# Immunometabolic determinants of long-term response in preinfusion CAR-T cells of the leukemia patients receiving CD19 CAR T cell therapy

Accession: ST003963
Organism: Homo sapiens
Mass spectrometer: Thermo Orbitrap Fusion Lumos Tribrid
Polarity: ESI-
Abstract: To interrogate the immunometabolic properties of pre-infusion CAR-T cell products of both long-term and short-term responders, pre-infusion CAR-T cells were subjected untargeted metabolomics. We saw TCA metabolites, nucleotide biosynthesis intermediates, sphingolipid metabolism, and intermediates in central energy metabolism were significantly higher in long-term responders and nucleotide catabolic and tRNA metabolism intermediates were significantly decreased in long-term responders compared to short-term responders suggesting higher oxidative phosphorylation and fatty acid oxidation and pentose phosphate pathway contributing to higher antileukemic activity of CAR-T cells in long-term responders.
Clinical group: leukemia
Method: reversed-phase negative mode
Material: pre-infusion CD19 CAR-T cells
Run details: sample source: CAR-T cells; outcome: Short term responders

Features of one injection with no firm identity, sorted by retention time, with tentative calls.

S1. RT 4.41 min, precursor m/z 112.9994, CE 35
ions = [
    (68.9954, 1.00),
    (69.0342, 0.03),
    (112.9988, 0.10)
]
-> Composition C3HN2O3-; not identified further. Much of the strong signal is not assigned to this ion. The spectrum may be mixed.

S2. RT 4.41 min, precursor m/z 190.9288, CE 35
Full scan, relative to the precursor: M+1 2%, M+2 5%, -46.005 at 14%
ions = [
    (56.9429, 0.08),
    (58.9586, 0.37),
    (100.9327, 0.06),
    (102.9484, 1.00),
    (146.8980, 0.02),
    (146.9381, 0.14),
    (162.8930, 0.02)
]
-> Likely inorganic or metal-containing ion. Confidence 0.80.

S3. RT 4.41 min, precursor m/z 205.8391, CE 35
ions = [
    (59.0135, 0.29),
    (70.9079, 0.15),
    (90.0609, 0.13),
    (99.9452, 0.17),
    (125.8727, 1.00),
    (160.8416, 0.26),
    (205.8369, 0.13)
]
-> Likely inorganic or metal-containing ion. Confidence 0.80.

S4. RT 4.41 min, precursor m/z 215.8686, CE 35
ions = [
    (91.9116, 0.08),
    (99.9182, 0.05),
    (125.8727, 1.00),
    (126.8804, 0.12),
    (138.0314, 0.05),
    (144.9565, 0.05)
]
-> Likely inorganic or metal-containing ion. Confidence 0.80.

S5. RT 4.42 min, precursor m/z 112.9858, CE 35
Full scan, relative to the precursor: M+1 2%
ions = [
    (68.9954, 1.00, "CF3- (CO2 lost)"),
    (69.0342, 0.02),
    (112.9851, 0.04, "C2F3O2- precursor")
]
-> Likely Trifluoroacetic acid, O=C(O)C(F)(F)F (C2HF3O2, [M-H]-). Likely class: Carboxylic acids and derivatives. This scan alone may not settle the call. Confidence 0.77.
Chance of each structure for C2HF3O2 [M-H]-: 77% Trifluoroacetic acid, O=C(O)C(F)(F)F | 23% not listed

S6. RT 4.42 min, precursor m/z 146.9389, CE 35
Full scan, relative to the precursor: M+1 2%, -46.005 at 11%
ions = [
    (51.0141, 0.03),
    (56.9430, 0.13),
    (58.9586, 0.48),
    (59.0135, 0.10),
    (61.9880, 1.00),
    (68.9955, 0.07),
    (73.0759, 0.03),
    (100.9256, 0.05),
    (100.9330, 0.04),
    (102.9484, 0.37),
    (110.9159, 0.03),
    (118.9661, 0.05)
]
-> Likely inorganic or metal-containing ion. Confidence 0.80.

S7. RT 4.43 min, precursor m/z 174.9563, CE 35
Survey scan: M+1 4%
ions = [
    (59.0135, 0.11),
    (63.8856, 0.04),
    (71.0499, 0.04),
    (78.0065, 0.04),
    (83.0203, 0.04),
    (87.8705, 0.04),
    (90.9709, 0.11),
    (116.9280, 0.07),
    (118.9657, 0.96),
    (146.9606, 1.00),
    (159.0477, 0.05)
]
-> Reads as calcium adduct ion (CaC3H3O6-). Confidence 0.89.

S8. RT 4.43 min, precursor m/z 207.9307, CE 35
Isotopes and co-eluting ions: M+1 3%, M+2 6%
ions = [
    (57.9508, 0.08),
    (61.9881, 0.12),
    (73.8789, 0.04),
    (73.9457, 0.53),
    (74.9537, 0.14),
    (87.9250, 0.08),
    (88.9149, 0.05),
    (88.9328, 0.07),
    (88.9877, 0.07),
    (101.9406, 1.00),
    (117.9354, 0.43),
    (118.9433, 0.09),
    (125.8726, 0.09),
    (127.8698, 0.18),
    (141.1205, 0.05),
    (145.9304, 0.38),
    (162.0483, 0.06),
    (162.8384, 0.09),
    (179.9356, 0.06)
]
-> Likely inorganic or metal-containing ion. Confidence 0.80.

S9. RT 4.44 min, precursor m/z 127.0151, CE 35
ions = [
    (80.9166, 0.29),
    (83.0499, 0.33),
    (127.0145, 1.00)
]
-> C4H3N2O3-; most likely C4H4N2O3 as [M-H]-. No structure assigned. The spectrum may be mixed.

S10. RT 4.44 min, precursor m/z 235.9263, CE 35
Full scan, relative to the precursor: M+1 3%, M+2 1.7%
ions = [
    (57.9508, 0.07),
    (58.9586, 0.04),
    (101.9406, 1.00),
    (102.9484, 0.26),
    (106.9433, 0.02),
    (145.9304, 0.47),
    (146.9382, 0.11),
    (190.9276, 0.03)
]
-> Likely inorganic or metal-containing ion. Confidence 0.80.

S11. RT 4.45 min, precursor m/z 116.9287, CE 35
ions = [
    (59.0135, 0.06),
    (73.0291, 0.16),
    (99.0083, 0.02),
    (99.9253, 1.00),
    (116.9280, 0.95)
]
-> Unassigned.

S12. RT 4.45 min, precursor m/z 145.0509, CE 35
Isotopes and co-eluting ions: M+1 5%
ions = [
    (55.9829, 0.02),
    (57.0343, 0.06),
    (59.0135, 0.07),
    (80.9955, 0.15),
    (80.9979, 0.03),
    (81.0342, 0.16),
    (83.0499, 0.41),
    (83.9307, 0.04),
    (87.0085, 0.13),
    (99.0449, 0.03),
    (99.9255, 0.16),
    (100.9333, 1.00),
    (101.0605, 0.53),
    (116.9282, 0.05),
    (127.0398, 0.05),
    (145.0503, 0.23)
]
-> Composition C6H9O4-; not identified further.

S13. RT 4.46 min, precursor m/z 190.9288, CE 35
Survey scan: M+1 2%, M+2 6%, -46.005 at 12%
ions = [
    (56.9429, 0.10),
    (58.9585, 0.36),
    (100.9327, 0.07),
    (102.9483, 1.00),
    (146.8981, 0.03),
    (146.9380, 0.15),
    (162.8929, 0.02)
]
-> Likely inorganic or metal-containing ion. Confidence 0.80.

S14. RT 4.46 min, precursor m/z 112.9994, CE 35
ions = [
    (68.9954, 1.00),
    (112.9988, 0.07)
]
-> Composition C3HN2O3-; not identified further. Much of the strong signal is not assigned to this ion. The spectrum may be mixed.

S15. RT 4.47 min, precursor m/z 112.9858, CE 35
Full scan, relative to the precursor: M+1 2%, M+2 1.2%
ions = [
    (68.9954, 1.00, "CF3- (CO2 lost)"),
    (69.0342, 0.02),
    (112.9850, 0.03, "C2F3O2- precursor")
]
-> Likely Trifluoroacetic acid, O=C(O)C(F)(F)F (C2HF3O2, [M-H]-). Likely class: Carboxylic acids and derivatives. This scan alone may not settle the call. Confidence 0.77.
Chance of each structure for C2HF3O2 [M-H]-: 77% Trifluoroacetic acid, O=C(O)C(F)(F)F | 23% not listed

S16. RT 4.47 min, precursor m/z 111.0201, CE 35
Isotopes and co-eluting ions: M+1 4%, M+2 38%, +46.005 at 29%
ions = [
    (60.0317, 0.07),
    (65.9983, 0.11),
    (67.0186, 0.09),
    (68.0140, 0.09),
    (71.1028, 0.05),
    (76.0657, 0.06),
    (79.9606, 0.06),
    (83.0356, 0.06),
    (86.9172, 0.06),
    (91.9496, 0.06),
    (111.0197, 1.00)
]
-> C4H3N2O2-; most likely C4H4N2O2 as [M-H]-. No structure assigned.

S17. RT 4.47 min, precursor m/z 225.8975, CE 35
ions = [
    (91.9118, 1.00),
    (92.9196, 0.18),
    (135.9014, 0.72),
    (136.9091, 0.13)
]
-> Likely inorganic or metal-containing ion. Confidence 0.80.

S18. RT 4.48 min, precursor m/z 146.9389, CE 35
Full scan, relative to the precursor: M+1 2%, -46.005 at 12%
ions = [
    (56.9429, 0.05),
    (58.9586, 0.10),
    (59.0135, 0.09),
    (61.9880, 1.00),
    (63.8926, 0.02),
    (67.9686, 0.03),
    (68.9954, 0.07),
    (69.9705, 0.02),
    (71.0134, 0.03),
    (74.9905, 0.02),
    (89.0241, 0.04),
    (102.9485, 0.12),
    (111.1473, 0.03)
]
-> Likely inorganic or metal-containing ion. This scan alone may not settle the call. Confidence 0.78.

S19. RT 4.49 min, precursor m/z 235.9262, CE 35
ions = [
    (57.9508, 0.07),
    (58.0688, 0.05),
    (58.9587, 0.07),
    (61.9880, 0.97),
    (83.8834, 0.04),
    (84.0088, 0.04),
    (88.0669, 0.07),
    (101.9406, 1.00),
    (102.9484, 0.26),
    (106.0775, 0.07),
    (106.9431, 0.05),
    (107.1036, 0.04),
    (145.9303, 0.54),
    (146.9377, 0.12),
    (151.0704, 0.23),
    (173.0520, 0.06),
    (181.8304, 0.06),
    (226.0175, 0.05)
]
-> Likely inorganic or metal-containing ion. Confidence 0.80.

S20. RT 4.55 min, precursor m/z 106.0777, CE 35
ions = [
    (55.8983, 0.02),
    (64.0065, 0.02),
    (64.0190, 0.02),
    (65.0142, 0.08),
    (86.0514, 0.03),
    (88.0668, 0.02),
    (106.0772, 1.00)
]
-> Neutral losses: H2O to 88.0668.

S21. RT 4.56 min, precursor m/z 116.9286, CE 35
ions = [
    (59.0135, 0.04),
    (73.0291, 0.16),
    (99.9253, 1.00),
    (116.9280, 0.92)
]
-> Likely inorganic or metal-containing ion. This scan alone may not settle the call. Confidence 0.78.

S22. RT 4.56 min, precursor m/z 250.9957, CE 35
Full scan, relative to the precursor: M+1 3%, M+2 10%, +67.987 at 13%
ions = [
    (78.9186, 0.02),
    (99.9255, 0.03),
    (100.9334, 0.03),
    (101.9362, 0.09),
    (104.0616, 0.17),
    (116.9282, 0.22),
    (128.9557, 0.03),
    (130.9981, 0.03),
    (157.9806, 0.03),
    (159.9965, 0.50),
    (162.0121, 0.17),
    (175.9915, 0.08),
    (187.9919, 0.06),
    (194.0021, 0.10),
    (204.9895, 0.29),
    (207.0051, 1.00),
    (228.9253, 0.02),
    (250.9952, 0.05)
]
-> Neutral losses: CO2 to 207.0051, CH2O2 to 204.9895.
